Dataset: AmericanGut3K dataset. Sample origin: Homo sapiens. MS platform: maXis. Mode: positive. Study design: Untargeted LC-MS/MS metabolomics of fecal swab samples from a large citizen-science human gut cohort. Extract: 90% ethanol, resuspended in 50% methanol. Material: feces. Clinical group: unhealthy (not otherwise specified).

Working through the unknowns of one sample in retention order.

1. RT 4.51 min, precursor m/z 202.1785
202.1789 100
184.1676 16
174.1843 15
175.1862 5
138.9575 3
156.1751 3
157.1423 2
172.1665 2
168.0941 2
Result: Mass differences fit H2O to 184.1676, CO to 174.1843, CH2O to 172.1665. Fragments with one fitting formula: 174.1843 C10H24NO+.

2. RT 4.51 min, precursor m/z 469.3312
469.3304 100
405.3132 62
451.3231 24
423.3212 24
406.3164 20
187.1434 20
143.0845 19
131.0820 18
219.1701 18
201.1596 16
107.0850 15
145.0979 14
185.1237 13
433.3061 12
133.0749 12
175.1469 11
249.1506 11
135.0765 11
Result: Composition C30H45O4+; not identified further.

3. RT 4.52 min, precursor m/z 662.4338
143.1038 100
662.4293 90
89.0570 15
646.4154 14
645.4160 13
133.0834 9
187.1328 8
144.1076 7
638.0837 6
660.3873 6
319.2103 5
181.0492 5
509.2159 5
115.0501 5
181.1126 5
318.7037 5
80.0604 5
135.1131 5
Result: Composition C30H64NO14+; not identified further. This scan alone may not settle the call.

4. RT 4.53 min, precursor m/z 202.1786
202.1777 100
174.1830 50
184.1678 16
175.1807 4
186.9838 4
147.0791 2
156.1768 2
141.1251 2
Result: Mass differences fit H2O to 184.1678, CO to 174.1830.

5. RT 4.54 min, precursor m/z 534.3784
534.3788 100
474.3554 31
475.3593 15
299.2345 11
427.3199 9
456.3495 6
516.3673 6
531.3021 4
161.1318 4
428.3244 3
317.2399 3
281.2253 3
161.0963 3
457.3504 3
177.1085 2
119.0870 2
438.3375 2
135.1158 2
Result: Best ion formula, uncertain: C31H52NO6+.
Annotated peaks: 135.1158: C10H15+ | 161.0963: C11H13O+ | 161.1318: C12H17+ | 281.2253: C21H29+ | 299.2345: C21H31O+ | 427.3199: C28H43O3+ | 438.3375: C29H44NO2+ (C2H8O4 lost) | 474.3554: C29H48NO4+ (C2H4O2 lost) | 516.3673: C31H50NO5+ (H2O lost) | 534.3788: C31H52NO6+ (precursor)

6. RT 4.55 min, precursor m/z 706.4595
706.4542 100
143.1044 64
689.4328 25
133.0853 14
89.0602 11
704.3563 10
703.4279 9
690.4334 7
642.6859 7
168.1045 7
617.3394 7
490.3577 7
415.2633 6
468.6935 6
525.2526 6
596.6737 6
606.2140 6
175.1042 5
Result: Best ion formula, uncertain: C32H68NO15+. This scan alone may not settle the call.

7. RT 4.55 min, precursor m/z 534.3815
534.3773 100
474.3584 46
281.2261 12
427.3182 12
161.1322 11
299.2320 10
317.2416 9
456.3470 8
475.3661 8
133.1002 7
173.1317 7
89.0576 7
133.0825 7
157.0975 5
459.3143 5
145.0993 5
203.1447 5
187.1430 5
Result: Best ion formula, uncertain: C31H52NO6+. This scan alone may not settle the call.
Annotated peaks: 133.1002: C10H13+ | 161.1322: C12H17+ | 173.1317: C13H17+ | 281.2261: C21H29+ | 427.3182: C28H43O3+ | 456.3470: C29H46NO3+ (C2H6O3 lost) | 474.3584: C29H48NO4+ (C2H4O2 lost) | 475.3661: C29H49NO4+• | 534.3773: C31H52NO6+ (precursor)

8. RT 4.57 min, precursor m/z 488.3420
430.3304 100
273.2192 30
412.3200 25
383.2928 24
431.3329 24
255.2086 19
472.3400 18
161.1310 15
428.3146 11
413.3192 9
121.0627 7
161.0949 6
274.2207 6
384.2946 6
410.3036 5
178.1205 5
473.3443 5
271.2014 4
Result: Best ion formula, uncertain: C30H47O5+. What was isolated is the M+1 isotope of that ion.

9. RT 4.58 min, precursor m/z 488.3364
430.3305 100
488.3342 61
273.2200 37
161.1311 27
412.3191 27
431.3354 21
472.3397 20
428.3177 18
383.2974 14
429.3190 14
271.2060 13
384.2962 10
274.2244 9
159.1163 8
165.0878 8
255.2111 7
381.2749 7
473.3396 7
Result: Best ion formula, uncertain: C29H46NO5+.
Annotated peaks: 159.1163: C12H15+ | 161.1311: C12H17+ | 255.2111: C19H27+ | 271.2060: C19H27O+ | 273.2200: C19H29O+ | 412.3191: C27H42NO2+ (C2H4O3 lost) | 428.3177: C27H42NO3+ (C2H4O2 lost) | 430.3305: C27H44NO3+ (C2H2O2 lost) | 488.3342: C29H46NO5+ (precursor)
Ranked candidates for C29H45NO5 [M+H]+: CC(=O)OC1CCC2(C)C(CCC3C2CCC2(C)C3CC3OC4(OCC(C)CC4=NO)C(C)C32)C1: 0.41 | none of these: 0.59

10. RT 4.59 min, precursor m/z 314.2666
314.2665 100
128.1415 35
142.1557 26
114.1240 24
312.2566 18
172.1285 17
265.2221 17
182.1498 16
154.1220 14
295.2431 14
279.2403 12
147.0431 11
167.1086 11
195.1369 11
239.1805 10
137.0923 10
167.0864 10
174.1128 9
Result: Best ion formula, uncertain: C18H36NO3+. This scan alone may not settle the call. Much of the strong signal is not assigned to this ion.

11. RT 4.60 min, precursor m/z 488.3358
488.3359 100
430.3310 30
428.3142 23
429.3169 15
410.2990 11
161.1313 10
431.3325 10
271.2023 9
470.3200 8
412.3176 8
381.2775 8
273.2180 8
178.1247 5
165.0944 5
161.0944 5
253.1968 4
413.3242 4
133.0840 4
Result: Composition C29H46NO5+; not identified further. This scan alone may not settle the call.

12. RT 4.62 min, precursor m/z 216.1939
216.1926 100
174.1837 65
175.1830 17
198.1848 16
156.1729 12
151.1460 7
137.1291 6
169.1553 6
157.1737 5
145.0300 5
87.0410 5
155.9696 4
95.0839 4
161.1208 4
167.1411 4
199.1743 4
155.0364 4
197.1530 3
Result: Mass differences fit C2H2O to 174.1837, C2H4O2 to 156.1729.

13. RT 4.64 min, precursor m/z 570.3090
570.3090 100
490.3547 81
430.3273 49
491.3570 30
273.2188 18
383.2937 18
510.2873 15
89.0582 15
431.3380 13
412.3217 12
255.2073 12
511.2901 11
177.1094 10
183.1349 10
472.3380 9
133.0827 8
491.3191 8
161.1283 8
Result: Likely formula C29H47NO8S ([M+H]+, ion C29H48NO8S+).

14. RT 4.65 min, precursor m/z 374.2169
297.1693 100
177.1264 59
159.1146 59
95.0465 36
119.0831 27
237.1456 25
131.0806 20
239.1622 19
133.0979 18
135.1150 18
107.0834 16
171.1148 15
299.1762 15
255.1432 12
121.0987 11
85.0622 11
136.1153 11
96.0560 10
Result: Best ion formula, uncertain: C18H32NO7+. Much of the strong signal is not assigned to this ion.

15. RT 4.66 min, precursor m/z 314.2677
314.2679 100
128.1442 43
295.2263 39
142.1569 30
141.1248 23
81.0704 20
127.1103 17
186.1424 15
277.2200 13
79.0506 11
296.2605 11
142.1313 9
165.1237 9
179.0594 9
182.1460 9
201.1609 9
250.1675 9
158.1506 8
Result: Best ion formula, uncertain: C18H36NO3+.
